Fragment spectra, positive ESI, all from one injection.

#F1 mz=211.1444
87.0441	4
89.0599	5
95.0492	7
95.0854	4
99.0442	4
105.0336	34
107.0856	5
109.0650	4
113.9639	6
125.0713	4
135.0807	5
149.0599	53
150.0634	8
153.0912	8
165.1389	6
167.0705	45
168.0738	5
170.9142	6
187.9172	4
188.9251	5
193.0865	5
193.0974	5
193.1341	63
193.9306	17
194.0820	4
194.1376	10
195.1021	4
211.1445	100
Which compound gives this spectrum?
The ion is C11H19N2O2+. RT 1.8 min.

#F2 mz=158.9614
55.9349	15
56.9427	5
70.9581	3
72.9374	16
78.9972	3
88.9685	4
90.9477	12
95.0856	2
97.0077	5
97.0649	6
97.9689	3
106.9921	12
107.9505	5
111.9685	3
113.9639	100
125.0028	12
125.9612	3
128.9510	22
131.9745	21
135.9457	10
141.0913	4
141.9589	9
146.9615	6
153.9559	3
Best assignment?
Reads as inorganic or metal-containing ion. RT 1.7 min.

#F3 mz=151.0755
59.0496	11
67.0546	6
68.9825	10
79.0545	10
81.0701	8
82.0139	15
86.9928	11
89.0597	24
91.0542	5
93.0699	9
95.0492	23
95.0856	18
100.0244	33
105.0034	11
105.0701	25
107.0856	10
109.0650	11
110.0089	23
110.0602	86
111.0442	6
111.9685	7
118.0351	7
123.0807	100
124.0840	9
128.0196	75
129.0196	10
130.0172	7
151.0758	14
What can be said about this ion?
The ion is C9H11O2+. Much of the strong signal is not assigned to this ion. RT 1.7 min.

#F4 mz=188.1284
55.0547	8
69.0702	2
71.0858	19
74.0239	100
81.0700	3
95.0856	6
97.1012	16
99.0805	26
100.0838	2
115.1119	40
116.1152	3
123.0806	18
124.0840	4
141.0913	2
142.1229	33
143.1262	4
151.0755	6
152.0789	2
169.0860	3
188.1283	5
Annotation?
Likely 2-amino-4-oxononanoic acid, CCCCCC(=O)CC(N)C(=O)O (C9H17NO3, [M+H]+). Likely class: Carboxylic acids and derivatives. RT 1.7 min.
Peaks: 188.1283: C9H18NO3+ precursor; 142.1229: C8H16NO+; 123.0806: C8H11O+; 115.1119: C7H15O+; 99.0805: C6H11O+; 97.1012: C7H13+; 95.0856: C7H11+; 74.0239: C2H4NO2+; 71.0858: C5H11+; 55.0547: C4H7+
Chance of each structure for C9H17NO3 [M+H]+: 2-amino-4-oxononanoic acid, CCCCCC(=O)CC(N)C(=O)O 70%; other 30%

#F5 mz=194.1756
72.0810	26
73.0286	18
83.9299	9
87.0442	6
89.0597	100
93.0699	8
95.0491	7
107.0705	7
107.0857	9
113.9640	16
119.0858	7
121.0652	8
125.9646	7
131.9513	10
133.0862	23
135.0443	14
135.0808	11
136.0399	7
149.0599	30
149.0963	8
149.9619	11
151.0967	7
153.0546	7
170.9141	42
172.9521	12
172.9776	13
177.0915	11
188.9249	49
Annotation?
Fragments with one fitting formula: 107.0705 C4H11O3+. No confident formula. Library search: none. RT 1.8 min.

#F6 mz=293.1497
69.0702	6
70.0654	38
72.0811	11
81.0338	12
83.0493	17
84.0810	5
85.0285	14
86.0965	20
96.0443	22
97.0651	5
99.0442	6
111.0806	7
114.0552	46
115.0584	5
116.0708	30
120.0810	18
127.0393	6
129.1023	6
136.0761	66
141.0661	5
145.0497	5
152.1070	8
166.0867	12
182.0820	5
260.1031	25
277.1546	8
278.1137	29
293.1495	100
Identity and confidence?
Tentative composition C15H21N2O4+. RT 1.7 min.
Peaks: 293.1495: C15H21N2O4+ precursor; 182.0820: C9H12NO3+; 166.0867: C9H12NO2+; 152.1070: C9H14NO+; 145.0497: C6H9O4+; 141.0661: C6H9N2O2+; 136.0761: C8H10NO+; 129.1023: C6H13N2O+; 127.0393: C6H7O3+; 120.0810: C8H10N+; 116.0708: C5H10NO2+; 114.0552: C5H8NO2+; 111.0806: C7H11O+; 99.0442: C5H7O2+; 97.0651: C6H9O+; 96.0443: C5H6NO+; 86.0965: C5H12N+; 85.0285: C4H5O2+; 84.0810: C5H10N+; 83.0493: C5H7O+; 81.0338: C5H5O+; 72.0811: C4H10N+; 70.0654: C4H8N+; 69.0702: C5H9+

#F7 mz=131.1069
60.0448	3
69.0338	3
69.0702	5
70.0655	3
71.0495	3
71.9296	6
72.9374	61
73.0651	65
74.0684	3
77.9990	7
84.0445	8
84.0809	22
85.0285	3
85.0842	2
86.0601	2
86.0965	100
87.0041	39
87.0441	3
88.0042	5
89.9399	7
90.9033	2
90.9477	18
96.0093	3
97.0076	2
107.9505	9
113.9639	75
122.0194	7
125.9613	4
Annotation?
Fragments with one fitting formula: 86.0965 C5H12N+, 84.0809 C5H10N+, 73.0651 C4H9O+, 69.0702 C5H9+. Often a marker: 86.0965 (leucine or isoleucine immonium), 84.0809 (lysine or pipecolate immonium); isomers are possible. No confident formula. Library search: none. RT 1.7 min.

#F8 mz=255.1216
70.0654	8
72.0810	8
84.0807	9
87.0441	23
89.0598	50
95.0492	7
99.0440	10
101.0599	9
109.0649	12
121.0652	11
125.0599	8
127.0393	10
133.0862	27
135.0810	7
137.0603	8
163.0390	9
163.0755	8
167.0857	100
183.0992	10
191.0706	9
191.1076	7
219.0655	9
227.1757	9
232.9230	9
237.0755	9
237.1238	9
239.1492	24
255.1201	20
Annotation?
Tentative composition C13H19O5+. The call may need more than this one scan. RT 1.7 min.

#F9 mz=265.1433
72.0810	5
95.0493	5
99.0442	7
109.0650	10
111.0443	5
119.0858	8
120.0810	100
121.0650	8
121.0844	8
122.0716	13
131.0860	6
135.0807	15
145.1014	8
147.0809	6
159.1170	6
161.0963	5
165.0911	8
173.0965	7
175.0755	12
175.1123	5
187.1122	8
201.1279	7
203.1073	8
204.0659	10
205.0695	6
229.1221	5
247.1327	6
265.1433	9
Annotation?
Fragments with one fitting formula: 159.1170 C12H15+, 145.1014 C11H13+, 135.0807 C9H11O+, 131.0860 C10H11+, 122.0716 C6H8N3+, 121.0650 C8H9O+, 120.0810 C8H10N+, 119.0858 C9H11+, 111.0443 C6H7O2+, 109.0650 C7H9O+, 99.0442 C5H7O2+, 95.0493 C6H7O+. Often a marker: 120.0810 (phenylalanine immonium); isomers are possible. No confident formula. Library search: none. RT 1.8 min.

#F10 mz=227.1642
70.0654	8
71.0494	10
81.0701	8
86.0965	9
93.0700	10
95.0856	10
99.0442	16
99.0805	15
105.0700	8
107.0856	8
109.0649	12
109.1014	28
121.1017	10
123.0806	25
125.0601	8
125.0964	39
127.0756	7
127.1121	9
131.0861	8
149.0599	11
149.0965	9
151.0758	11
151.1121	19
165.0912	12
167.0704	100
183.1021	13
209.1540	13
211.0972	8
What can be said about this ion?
Ion C13H23O3+, likely [M+H]+ of C13H22O3; structure open. RT 1.8 min.
Peaks: 209.1540: C13H21O2+; 183.1021: C10H15O3+; 165.0912: C10H13O2+; 151.1121: C10H15O+; 149.0965: C10H13O+; 131.0861: C10H11+; 127.1121: C8H15O+; 127.0756: C7H11O2+; 125.0964: C8H13O+; 125.0601: C7H9O2+; 123.0806: C8H11O+; 121.1017: C9H13+; 109.1014: C8H13+; 109.0649: C7H9O+; 107.0856: C8H11+; 105.0700: C8H9+; 99.0805: C6H11O+; 99.0442: C5H7O2+; 95.0856: C7H11+; 93.0700: C7H9+; 81.0701: C6H9+; 71.0494: C4H7O+

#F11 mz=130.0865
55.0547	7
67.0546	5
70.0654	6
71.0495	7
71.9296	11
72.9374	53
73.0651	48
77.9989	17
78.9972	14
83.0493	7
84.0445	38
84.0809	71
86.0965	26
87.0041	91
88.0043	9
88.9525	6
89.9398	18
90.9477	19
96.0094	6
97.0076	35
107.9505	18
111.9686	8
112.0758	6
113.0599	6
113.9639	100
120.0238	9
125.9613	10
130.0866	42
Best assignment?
Ion C6H12NO2+, likely [M+H]+ of C6H11NO2; structure open. Much of the strong signal is not assigned to this ion. RT 1.7 min.

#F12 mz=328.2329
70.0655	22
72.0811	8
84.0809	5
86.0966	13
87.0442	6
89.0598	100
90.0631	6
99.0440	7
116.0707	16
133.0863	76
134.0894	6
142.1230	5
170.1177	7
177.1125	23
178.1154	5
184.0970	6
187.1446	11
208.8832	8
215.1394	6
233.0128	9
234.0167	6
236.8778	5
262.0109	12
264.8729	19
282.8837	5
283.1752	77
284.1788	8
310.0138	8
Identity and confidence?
Tentative composition C14H34NO7+. A better scan would help confirm this. RT 1.8 min.
Peaks: 283.1752: C12H27O7+; 177.1125: C8H17O4+; 170.1177: C9H16NO2+; 133.0863: C6H13O3+; 99.0440: C5H7O2+; 89.0598: C4H9O2+; 87.0442: C4H7O2+

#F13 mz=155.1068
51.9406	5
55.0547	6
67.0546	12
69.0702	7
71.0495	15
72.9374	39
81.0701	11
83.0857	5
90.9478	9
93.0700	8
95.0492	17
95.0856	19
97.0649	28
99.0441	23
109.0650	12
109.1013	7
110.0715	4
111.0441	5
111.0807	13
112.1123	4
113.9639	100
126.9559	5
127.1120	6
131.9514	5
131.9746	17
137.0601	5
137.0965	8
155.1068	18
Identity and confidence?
Ion C9H15O2+, likely [M+H]+ of C9H14O2; structure open. RT 1.8 min.

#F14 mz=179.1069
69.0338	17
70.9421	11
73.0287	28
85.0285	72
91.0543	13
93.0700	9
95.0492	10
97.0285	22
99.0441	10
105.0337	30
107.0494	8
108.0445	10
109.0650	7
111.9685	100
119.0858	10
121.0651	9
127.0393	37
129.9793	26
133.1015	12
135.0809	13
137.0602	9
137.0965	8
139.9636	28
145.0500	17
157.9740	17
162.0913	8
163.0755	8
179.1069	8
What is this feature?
Mass differences fit CH2O2 to 133.1015, C2H4O2 to 119.0858. Fragments with one fitting formula: 137.0965 C9H13O+, 137.0602 C8H9O2+, 135.0809 C9H11O+, 133.1015 C10H13+, 121.0651 C8H9O+, 119.0858 C9H11+, 109.0650 C7H9O+, 108.0445 C6H6NO+, 107.0494 C7H7O+, 99.0441 C5H7O2+, 97.0285 C5H5O2+, 95.0492 C6H7O+, 93.0700 C7H9+, 91.0543 C7H7+, 85.0285 C4H5O2+, 73.0287 C3H5O2+, 69.0338 C4H5O+. No confident formula. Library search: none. RT 1.8 min.

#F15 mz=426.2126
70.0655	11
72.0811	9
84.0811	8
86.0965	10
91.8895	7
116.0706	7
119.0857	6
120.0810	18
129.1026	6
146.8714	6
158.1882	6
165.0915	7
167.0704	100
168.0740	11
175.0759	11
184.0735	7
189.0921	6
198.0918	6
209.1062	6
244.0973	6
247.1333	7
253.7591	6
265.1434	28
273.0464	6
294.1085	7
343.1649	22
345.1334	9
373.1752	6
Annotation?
Tentative composition C21H32NO8+. RT 1.8 min.
Peaks: 345.1334: C19H21O6+; 265.1434: C15H21O4+; 247.1333: C15H19O3+; 198.0918: C13H12NO+; 189.0921: C12H13O2+; 175.0759: C11H11O2+; 167.0704: C9H11O3+; 165.0915: C10H13O2+; 120.0810: C8H10N+; 119.0857: C9H11+; 116.0706: C5H10NO2+; 86.0965: C5H12N+; 84.0811: C5H10N+; 72.0811: C4H10N+; 70.0655: C4H8N+

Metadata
Sample origin: Homo sapiens
MS platform: Q Exactive
Study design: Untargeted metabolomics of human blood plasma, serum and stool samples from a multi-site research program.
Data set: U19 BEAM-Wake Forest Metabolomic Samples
